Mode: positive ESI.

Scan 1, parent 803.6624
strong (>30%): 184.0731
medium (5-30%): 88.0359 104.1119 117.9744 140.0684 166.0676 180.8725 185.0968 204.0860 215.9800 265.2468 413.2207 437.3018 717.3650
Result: Tentative composition C45H92N2O7P+. Retention 458 s.
Peak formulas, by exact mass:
- m/z 184.0731 C5H15NO4P+
- m/z 185.0968 C13H13O+

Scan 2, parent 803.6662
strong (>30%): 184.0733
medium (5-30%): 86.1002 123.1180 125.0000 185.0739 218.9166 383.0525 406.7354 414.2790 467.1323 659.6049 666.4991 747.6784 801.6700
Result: Tentative composition C45H92N2O7P+. Retention 461 s.
Peak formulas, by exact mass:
- m/z 123.1180 C9H15+
- m/z 125.0000 C2H6O4P+
- m/z 184.0733 C5H15NO4P+

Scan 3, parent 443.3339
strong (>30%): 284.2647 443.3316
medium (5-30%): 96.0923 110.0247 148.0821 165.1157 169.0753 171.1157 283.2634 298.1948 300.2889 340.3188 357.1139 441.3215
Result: By mass alone: 110.0247 C5H4NO2+. No formula scored well. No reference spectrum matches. Retention 471 s.

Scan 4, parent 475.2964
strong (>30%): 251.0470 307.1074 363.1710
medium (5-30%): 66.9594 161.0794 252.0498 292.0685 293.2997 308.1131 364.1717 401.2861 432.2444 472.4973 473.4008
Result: Likely formula C28H43O4P ([M+H]+, ion C28H44O4P+). This scan alone may not settle the call. Retention 487 s.
Peak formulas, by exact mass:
- m/z 251.0470 C12H12O4P+
- m/z 307.1074 C16H20O4P+
- m/z 363.1710 C20H28O4P+
Ranked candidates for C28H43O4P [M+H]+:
- 15% CC(C)(C)CC(C)(C)c1ccc(OP(=O)(O)Oc2ccc(C(C)(C)CC(C)(C)C)cc2)cc1
- 12% bis(4-tert-butylphenyl) 2-ethylhexyl phosphate, CCCCC(CC)COP(=O)(Oc1ccc(C(C)(C)C)cc1)Oc1ccc(C(C)(C)C)cc1
- 4% bis(2,4-ditert-butylphenyl) hydrogen phosphate, CC(C)(C)c1ccc(OP(=O)(O)Oc2ccc(C(C)(C)C)cc2C(C)(C)C)c(C(C)(C)C)c1
- 69% none of these

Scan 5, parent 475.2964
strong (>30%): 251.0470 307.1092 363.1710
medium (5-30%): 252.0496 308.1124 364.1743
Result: Likely formula C28H43O4P ([M+H]+, ion C28H44O4P+). Retention 493 s.
Peak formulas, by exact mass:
- m/z 251.0470 C12H12O4P+
- m/z 307.1092 C16H20O4P+
- m/z 363.1710 C20H28O4P+
Ranked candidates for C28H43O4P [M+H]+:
- 30% bis(2,4-ditert-butylphenyl) hydrogen phosphate, CC(C)(C)c1ccc(OP(=O)(O)Oc2ccc(C(C)(C)C)cc2C(C)(C)C)c(C(C)(C)C)c1
- 7% bis(2,6-ditert-butylphenyl) hydrogen phosphate, CC(C)(C)c1cccc(C(C)(C)C)c1OP(=O)(O)Oc1c(C(C)(C)C)cccc1C(C)(C)C
- 4% CC(C)(C)CC(C)(C)c1ccc(OP(=O)(O)Oc2ccc(C(C)(C)CC(C)(C)C)cc2)cc1
- 3% bis(3,5-ditert-butylphenyl) hydrogen phosphate, CC(C)(C)c1cc(OP(=O)(O)Oc2cc(C(C)(C)C)cc(C(C)(C)C)c2)cc(C(C)(C)C)c1
- 56% none of these

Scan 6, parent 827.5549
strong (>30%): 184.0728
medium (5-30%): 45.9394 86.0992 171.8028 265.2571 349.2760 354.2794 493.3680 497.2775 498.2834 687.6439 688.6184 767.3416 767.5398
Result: Likely formula C44H76NO10P ([M+NH4]+, ion C44H80N2O10P+). Retention 499 s.
Peak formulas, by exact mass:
- m/z 184.0728 C5H15NO4P+
- m/z 498.2834 C22H45NO9P+

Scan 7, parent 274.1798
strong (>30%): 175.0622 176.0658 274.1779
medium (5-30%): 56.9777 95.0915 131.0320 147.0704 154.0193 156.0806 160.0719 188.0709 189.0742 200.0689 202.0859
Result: Likely formula C17H23NO2 ([M+H]+, ion C17H24NO2+). Retention 504 s.

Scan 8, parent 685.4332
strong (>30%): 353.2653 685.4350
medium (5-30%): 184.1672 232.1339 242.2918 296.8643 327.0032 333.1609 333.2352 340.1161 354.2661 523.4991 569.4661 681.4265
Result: Tentative composition C42H63NaO4P+. Another ion of the same compound would help confirm this. Retention 510 s.

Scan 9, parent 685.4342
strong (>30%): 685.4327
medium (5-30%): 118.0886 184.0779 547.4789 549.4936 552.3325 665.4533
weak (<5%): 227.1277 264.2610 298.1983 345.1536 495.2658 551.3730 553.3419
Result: Ion formula C42H63NaO4P+; adduct and structure open. Another ion of the same compound would help confirm this. Retention 537 s.

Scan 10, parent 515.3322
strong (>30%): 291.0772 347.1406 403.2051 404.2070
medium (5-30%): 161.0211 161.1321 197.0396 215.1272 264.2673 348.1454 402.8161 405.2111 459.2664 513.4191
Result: Tentative composition C31H48O4P+. This scan alone may not settle the call. Retention 572 s.
Peak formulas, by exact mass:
- m/z 161.1321 C12H17+
- m/z 291.0772 C15H16O4P+
- m/z 347.1406 C19H24O4P+
- m/z 403.2051 C23H32O4P+
- m/z 459.2664 C27H40O4P+

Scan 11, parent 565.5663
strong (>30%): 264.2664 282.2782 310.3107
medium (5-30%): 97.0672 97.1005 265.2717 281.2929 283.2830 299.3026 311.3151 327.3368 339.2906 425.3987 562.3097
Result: Likely formula C36H72N2O2 ([M+H]+, ion C36H73N2O2+). This scan alone may not settle the call. Retention 608 s.
Peak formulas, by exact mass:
- m/z 97.1005 C7H13+
- m/z 264.2664 C18H34N+
- m/z 281.2929 C18H37N2+
- m/z 282.2782 C18H36NO+
- m/z 310.3107 C20H40NO+
- m/z 327.3368 C20H43N2O+
Ranked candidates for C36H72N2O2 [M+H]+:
- 21% N-[2-(hexadecanoylamino)ethyl]octadecanamide, CCCCCCCCCCCCCCCCCC(=O)NCCNC(=O)CCCCCCCCCCCCCCC
- 9% N-[4-(hexadecanoylamino)butyl]hexadecanamide, CCCCCCCCCCCCCCCC(=O)NCCCCNC(=O)CCCCCCCCCCCCCCC
- 70% none of these

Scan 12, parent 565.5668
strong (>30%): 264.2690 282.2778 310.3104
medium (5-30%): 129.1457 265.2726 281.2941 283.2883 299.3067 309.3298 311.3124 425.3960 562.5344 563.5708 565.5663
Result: Tentative composition C36H73N2O2+. Retention 609 s.
Peak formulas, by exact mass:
- m/z 264.2690 C18H34N+
- m/z 281.2941 C18H37N2+
- m/z 282.2778 C18H36NO+
- m/z 299.3067 C18H39N2O+
- m/z 310.3104 C20H40NO+
- m/z 565.5663 precursor
Ranked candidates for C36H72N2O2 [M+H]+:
- 20% N-[2-(hexadecanoylamino)ethyl]octadecanamide, CCCCCCCCCCCCCCCCCC(=O)NCCNC(=O)CCCCCCCCCCCCCCC
- 4% N-[4-(hexadecanoylamino)butyl]hexadecanamide, CCCCCCCCCCCCCCCC(=O)NCCCCNC(=O)CCCCCCCCCCCCCCC
- 4% N-octadecanoyloctadecanehydrazide, CCCCCCCCCCCCCCCCCC(=O)N(N)C(=O)CCCCCCCCCCCCCCCCC
- 3% 2-[2-(octadecanoylamino)ethyl]hexadecanamide, CCCCCCCCCCCCCCCCCC(=O)NCCC(CCCCCCCCCCCCCC)C(N)=O
- 69% none of these

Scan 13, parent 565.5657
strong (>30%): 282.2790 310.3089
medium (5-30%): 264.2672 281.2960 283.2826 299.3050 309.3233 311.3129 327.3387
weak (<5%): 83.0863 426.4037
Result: [M+H]+ of C36H72N2O2; probably N-[2-(hexadecanoylamino)ethyl]octadecanamide, CCCCCCCCCCCCCCCCCC(=O)NCCNC(=O)CCCCCCCCCCCCCCC or a near isomer. Retention 617 s.
Peak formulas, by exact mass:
- m/z 83.0863 C6H11+
- m/z 264.2672 C18H34N+
- m/z 281.2960 C18H37N2+
- m/z 282.2790 C18H36NO+
- m/z 299.3050 C18H39N2O+
- m/z 310.3089 C20H40NO+
- m/z 327.3387 C20H43N2O+
Ranked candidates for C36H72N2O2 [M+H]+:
- 71% N-[2-(hexadecanoylamino)ethyl]octadecanamide, CCCCCCCCCCCCCCCCCC(=O)NCCNC(=O)CCCCCCCCCCCCCCC
- 29% none of these

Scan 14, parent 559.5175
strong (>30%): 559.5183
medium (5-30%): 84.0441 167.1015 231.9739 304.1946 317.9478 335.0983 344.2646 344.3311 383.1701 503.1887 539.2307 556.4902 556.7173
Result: Ion formula C34H68N2NaO2+; adduct and structure open. Another ion of the same compound would help confirm this. Retention 626 s.

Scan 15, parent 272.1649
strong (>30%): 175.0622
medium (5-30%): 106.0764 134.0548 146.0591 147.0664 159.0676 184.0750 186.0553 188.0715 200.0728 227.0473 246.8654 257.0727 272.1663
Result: Likely formula C17H21NO2 ([M+H]+, ion C17H22NO2+). Likely class: Quinolines and derivatives. Retention 628 s.
Peak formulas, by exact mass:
- m/z 146.0591 C9H8NO+
- m/z 184.0750 C12H10NO+
- m/z 186.0553 C11H8NO2+
- m/z 188.0715 C11H10NO2+
- m/z 272.1663 precursor

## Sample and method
Source given for the study: Homo sapiens
Mass spectrometer: maXis
Preparation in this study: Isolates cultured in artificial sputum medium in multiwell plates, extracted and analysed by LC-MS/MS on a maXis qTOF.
Medium: artificial sputum medium
Material: culture
Data set: CF Strains ASM Media
Repository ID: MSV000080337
